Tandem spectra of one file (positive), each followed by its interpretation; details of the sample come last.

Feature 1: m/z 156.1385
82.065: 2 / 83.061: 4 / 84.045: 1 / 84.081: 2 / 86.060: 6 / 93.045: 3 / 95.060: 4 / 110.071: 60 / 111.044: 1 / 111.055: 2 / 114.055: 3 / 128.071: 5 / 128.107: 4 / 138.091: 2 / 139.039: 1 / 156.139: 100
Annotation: Fragments with one fitting formula: 86.060 C4H8NO+, 83.061 C4H7N2+. RT = 1.0 min

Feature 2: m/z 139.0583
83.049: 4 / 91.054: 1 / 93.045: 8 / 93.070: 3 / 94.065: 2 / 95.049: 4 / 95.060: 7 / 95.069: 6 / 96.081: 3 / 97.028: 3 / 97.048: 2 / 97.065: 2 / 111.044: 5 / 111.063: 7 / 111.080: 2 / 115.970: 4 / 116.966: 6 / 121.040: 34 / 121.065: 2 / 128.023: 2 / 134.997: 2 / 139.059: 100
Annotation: Neutral losses: CO to 111.063, CO2 to 95.069. Fragments with one fitting formula: 93.070 C7H9+. RT = 1.3 min

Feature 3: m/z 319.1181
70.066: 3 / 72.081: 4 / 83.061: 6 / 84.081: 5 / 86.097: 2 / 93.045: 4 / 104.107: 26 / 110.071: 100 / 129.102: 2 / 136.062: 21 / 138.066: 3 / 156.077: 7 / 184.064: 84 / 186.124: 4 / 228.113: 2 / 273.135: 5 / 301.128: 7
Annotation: Fragments with one fitting formula: 104.107 C5H14NO+, 84.081 C5H10N+, 83.061 C4H7N2+. Commonly read as 104.107 (choline), though other structures fit. Ranked ion formulas (unconfirmed): C18H15N4O2+, score 0.09. RT = 1.3 min

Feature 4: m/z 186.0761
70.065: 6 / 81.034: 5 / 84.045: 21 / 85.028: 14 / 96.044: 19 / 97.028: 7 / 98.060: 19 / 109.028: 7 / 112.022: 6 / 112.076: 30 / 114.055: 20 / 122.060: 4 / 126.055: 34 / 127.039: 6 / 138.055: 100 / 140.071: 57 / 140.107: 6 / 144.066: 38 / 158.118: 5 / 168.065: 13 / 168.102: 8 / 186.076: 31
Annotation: Composition C8H12NO4+; not identified further. A better scan would help confirm this. RT = 2.6 min.
Annotated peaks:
- 70.065 = C4H8N+
- 81.034 = C5H5O+
- 84.045 = C4H6NO+
- 85.028 = C4H5O2+
- 96.044 = C5H6NO+ (loss of C3H6O3)
- 97.028 = C5H5O2+ (loss of C3H7NO2)
- 98.060 = C5H8NO+ (loss of C3H4O3)
- 109.028 = C6H5O2+ (loss of C2H7NO2)
- 112.076 = C6H10NO+ (loss of C2H2O3)
- 114.055 = C5H8NO2+ (loss of C3H4O2)
- 122.060 = C7H8NO+ (loss of CH2O2 + H2O)
- 126.055 = C6H8NO2+ (loss of C2H4O2)
- 127.039 = C6H7O3+ (loss of C2H5NO)
- 138.055 = C7H8NO2+ (loss of CH4O2)
- 140.071 = C7H10NO2+ (loss of CH2O2)
- 144.066 = C6H10NO3+ (loss of C2H2O)
- 168.065 = C8H10NO3+ (loss of H2O)
- 186.076 = precursor

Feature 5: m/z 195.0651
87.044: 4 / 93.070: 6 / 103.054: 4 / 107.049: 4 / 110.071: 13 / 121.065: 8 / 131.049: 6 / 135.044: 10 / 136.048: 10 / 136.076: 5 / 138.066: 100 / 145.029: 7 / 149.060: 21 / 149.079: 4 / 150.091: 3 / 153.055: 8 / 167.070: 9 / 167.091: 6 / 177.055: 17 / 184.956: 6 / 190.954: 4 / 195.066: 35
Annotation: Composition C10H11O4+; not identified further. RT = 3.8 min

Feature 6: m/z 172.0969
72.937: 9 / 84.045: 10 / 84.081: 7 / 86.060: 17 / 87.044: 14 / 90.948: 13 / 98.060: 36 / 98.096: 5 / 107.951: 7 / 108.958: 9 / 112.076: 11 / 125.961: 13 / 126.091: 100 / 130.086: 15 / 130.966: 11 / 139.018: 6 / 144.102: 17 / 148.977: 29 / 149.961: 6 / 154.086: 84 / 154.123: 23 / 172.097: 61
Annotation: C8H14NO3+; most likely C8H13NO3 as [M+H]+. No structure assigned. RT = 3.9 min.
Annotated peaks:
- 84.045 = C4H6NO+ (loss of C4H8O2)
- 84.081 = C5H10N+ (loss of C3H4O3)
- 86.060 = C4H8NO+ (loss of C4H6O2)
- 87.044 = C4H7O2+ (loss of C4H7NO)
- 98.060 = C5H8NO+ (loss of C3H6O2)
- 98.096 = C6H12N+ (loss of C2H2O3)
- 112.076 = C6H10NO+ (loss of C2H4O2)
- 126.091 = C7H12NO+ (loss of CH2O2)
- 130.086 = C6H12NO2+ (loss of C2H2O)
- 144.102 = C7H14NO2+ (loss of CO)
- 154.086 = C8H12NO2+ (loss of H2O)
- 172.097 = precursor

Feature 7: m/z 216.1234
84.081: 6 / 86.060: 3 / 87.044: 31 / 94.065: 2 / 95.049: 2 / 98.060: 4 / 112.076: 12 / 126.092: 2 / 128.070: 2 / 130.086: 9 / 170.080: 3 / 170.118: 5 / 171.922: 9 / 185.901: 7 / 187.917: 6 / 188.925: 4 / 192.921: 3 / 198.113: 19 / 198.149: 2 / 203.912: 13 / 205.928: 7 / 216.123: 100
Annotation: C10H18NO4+; most likely C10H17NO4 as [M+H]+. No structure assigned. RT = 4.0 min.
Annotated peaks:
- 84.081 = C5H10N+
- 86.060 = C4H8NO+
- 87.044 = C4H7O2+
- 94.065 = C6H8N+
- 95.049 = C6H7O+
- 98.060 = C5H8NO+
- 112.076 = C6H10NO+
- 126.092 = C7H12NO+ (loss of C3H6O3)
- 128.070 = C6H10NO2+ (loss of C4H8O2)
- 130.086 = C6H12NO2+ (loss of C4H6O2)
- 170.080 = C8H12NO3+ (loss of C2H6O)
- 170.118 = C9H16NO2+ (loss of CH2O2)
- 198.113 = C10H16NO3+ (loss of H2O)
- 216.123 = precursor

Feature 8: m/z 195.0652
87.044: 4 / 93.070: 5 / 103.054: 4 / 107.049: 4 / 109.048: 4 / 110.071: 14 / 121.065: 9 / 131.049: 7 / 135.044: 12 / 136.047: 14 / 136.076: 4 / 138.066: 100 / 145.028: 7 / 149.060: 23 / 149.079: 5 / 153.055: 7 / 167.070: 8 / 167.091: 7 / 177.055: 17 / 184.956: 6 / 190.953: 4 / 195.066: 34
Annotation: Composition C10H11O4+; not identified further. RT = 5.4 min

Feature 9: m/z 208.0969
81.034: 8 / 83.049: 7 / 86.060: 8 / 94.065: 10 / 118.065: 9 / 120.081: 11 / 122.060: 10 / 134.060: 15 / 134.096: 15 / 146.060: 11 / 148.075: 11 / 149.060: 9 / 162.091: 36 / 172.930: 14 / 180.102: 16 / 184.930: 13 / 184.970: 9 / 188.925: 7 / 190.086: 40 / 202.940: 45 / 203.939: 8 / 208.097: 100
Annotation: Composition C11H14NO3+; not identified further. RT = 5.4 min.
Annotated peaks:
- 81.034 = C5H5O+
- 83.049 = C5H7O+
- 86.060 = C4H8NO+
- 94.065 = C6H8N+
- 118.065 = C8H8N+ (loss of C3H6O3)
- 120.081 = C8H10N+ (loss of C3H4O3)
- 122.060 = C7H8NO+ (loss of C4H6O2)
- 134.060 = C8H8NO+ (loss of C3H6O2)
- 134.096 = C9H12N+ (loss of C2H2O3)
- 146.060 = C9H8NO+ (loss of C2H6O2)
- 148.075 = C9H10NO+ (loss of C2H4O2)
- 149.060 = C9H9O2+ (loss of C2H5NO)
- 162.091 = C10H12NO+ (loss of CH2O2)
- 180.102 = C10H14NO2+ (loss of CO)
- 190.086 = C11H12NO2+ (loss of H2O)
- 208.097 = precursor

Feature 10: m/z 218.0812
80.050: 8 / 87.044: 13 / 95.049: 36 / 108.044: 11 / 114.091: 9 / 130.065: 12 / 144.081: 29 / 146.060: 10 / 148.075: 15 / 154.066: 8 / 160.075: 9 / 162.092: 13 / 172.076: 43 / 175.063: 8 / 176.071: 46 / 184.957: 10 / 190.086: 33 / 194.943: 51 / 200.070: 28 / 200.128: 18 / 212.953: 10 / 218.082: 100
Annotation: Composition C12H12NO3+; not identified further. RT = 6.7 min.
Chance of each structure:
- 19% O=Cc1ccc(CO)n1Cc1ccc(CO)o1 as [M+H-H2O]+
- 3% 7-hydroxy-4,4a,6,7-tetrahydrophenoxazin-3-one, O=C1C=CC2=NC3=C(CC(O)C=C3)OC2C1 as [M+H]+
- 78% other
Annotated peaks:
- 80.050 = C5H6N+
- 87.044 = C4H7O2+
- 95.049 = C6H7O+
- 108.044 = C6H6NO+
- 130.065 = C9H8N+ (loss of C3H4O3)
- 144.081 = C10H10N+ (loss of C2H2O3)
- 146.060 = C9H8NO+ (loss of C3H4O2)
- 148.075 = C9H10NO+ (loss of C3H2O2)
- 154.066 = C11H8N+ (loss of CH2O2 + H2O)
- 160.075 = C10H10NO+ (loss of C2H2O2)
- 162.092 = C10H12NO+ (loss of C2O2)
- 172.076 = C11H10NO+ (loss of CH2O2)
- 175.063 = C10H9NO2+•
- 176.071 = C10H10NO2+ (loss of C2H2O)
- 190.086 = C11H12NO2+ (loss of CO)
- 200.070 = C12H10NO2+ (loss of H2O)
- 218.082 = precursor

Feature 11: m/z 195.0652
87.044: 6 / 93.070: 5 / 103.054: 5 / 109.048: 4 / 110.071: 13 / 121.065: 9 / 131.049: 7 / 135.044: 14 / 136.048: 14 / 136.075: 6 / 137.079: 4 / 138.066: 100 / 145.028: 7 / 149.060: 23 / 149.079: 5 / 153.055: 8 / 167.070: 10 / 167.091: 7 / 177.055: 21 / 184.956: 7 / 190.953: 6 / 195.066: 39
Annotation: Composition C10H11O4+; not identified further. RT = 6.8 min

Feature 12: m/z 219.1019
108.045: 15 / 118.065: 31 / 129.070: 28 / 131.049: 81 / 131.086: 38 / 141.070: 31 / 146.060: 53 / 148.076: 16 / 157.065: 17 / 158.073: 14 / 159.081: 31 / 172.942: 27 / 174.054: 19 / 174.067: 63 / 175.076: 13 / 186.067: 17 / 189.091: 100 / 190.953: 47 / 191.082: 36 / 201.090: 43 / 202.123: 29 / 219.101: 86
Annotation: C13H15O3+; most likely C13H16O4 as [M+H-H2O]+. No structure assigned. A better scan would help confirm this. RT = 8.0 min.
Chance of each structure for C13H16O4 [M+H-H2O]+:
- 36% COc1cc(C2OCC3COCC32)ccc1O
- 13% COc1cc(C23COCC2COC3)ccc1O
- 51% other
Annotated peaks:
- 129.070 = C10H9+ (loss of C3H6O3)
- 131.049 = C9H7O+ (loss of C4H8O2)
- 131.086 = C10H11+ (loss of C3H4O3)
- 141.070 = C11H9+ (loss of C2H6O3)
- 157.065 = C11H9O+ (loss of C2H6O2)
- 158.073 = C11H10O+•
- 159.081 = C11H11O+ (loss of C2H4O2)
- 174.067 = C11H10O2+•
- 175.076 = C11H11O2+ (loss of C2H4O)
- 186.067 = C12H10O2+•
- 189.091 = C12H13O2+ (loss of CH2O)
- 201.090 = C13H13O2+ (loss of H2O)
- 219.101 = precursor

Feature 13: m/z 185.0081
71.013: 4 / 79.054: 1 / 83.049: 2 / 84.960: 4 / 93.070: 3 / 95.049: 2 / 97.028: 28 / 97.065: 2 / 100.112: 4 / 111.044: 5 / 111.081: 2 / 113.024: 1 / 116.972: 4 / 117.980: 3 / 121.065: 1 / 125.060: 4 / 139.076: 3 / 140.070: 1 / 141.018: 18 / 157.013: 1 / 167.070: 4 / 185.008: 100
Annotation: [M+H]+ of C7H4O6, probably Chelidonic acid, O=C(O)c1cc(=O)cc(C(=O)O)o1. RT = 9.1 min.
Chance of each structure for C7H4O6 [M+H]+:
- 71% Chelidonic acid, O=C(O)c1cc(=O)cc(C(=O)O)o1
- 11% 4-oxopyran-2,3-dicarboxylic acid, O=C(O)c1occc(=O)c1C(=O)O
- 18% other
Annotated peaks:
- 71.013 = C3H3O2+
- 97.028 = C5H5O2+ (loss of C2O4)
- 141.018 = C6H5O4+ (loss of CO2)
- 185.008 = precursor

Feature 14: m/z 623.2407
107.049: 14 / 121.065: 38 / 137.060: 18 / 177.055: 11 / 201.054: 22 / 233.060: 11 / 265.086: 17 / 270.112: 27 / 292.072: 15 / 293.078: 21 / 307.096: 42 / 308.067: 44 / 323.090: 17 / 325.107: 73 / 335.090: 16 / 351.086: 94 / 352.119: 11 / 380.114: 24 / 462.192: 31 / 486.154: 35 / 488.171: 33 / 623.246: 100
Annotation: Ranked ion formulas (unconfirmed): C24H39N4O15+, score 0.19. RT = 9.5 min

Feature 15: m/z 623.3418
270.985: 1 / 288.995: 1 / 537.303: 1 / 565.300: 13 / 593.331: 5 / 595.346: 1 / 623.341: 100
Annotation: Ion formula probably C33H51O11+. A better scan would help confirm this. RT = 10.3 min.
Annotated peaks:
- 537.303 = C29H45O9+ (loss of C4H6O2)
- 565.300 = C30H45O10+ (loss of C3H6O)
- 593.331 = C32H49O10+ (loss of CH2O)
- 595.346 = C32H51O10+ (loss of CO)
- 623.341 = precursor

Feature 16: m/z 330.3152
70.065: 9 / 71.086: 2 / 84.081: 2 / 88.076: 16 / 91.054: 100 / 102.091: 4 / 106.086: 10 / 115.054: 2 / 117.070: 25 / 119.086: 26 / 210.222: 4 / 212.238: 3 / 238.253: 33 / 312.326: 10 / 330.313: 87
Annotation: Ranked ion formulas (unconfirmed): C23H40N+, score 0.69. Assuming C23H40N+: main product ions: 238.253 C16H32N+, 119.086 C9H11+, 117.070 C9H9+, 91.054 C7H7+, 70.065 C4H8N+. RT = 10.5 min

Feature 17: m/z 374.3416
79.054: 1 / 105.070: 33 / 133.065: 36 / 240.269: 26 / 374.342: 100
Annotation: C25H44NO+; most likely C25H44NO as [M]+. No structure assigned. RT = 10.6 min.
Chance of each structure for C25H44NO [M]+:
- 20% CCCCCCCCCCCCCC[N+](C)(C)Cc1ccc(C(C)=O)cc1 (in silico)
- 80% other
Annotated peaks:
- 105.070 = C8H9+
- 133.065 = C9H9O+
- 240.269 = C16H34N+
- 374.342 = precursor

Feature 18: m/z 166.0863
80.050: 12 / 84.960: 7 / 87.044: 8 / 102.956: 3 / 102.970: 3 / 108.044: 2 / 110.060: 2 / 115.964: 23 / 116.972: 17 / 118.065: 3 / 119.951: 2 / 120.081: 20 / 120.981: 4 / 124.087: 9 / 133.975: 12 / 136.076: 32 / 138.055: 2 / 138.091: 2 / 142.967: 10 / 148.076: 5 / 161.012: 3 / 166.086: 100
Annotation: Composition C9H12NO2+; not identified further. RT = 11.0 min

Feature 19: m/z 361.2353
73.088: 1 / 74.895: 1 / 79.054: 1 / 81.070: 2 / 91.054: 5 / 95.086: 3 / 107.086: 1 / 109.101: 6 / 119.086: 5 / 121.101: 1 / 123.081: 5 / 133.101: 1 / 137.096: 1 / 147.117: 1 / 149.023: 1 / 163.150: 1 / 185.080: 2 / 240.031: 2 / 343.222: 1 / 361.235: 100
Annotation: C20H34NaO4+; most likely C20H34O4 as [M+Na]+. No structure assigned. This ion alone may not settle the call. RT = 13.2 min.
Annotated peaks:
- 79.054 = C6H7+
- 81.070 = C6H9+
- 91.054 = C7H7+
- 95.086 = C7H11+
- 107.086 = C8H11+
- 109.101 = C8H13+
- 119.086 = C9H11+
- 121.101 = C9H13+
- 123.081 = C8H11O+
- 133.101 = C10H13+
- 137.096 = C9H13O+
- 147.117 = C11H15+
- 185.080 = C9H13O4+
- 361.235 = precursor

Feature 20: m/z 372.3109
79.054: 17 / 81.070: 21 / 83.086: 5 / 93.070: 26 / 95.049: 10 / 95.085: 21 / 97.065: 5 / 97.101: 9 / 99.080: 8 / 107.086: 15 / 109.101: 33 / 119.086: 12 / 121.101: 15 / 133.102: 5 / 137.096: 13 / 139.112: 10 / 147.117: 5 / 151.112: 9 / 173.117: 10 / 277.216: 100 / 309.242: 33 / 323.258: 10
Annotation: Ion formula probably C21H42NO4+. RT = 13.8 min.
Annotated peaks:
- 79.054 = C6H7+
- 81.070 = C6H9+
- 83.086 = C6H11+
- 93.070 = C7H9+
- 95.049 = C6H7O+
- 95.085 = C7H11+
- 97.065 = C6H9O+
- 97.101 = C7H13+
- 99.080 = C6H11O+
- 107.086 = C8H11+
- 109.101 = C8H13+
- 119.086 = C9H11+
- 121.101 = C9H13+
- 133.102 = C10H13+
- 137.096 = C9H13O+
- 139.112 = C9H15O+
- 147.117 = C11H15+
- 151.112 = C10H15O+
- 173.117 = C9H17O3+
- 277.216 = C18H29O2+ (loss of C3H13NO2)
- 309.242 = C19H33O3+ (loss of C2H9NO)
- 323.258 = C20H35O3+ (loss of CH7NO)

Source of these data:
MS platform: Q Exactive
Study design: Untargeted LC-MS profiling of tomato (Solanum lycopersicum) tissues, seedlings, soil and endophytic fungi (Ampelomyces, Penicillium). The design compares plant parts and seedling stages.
Run type: pooled QC
Method: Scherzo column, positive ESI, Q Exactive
Title: Tomato Endophyte Positive Mode
Accession: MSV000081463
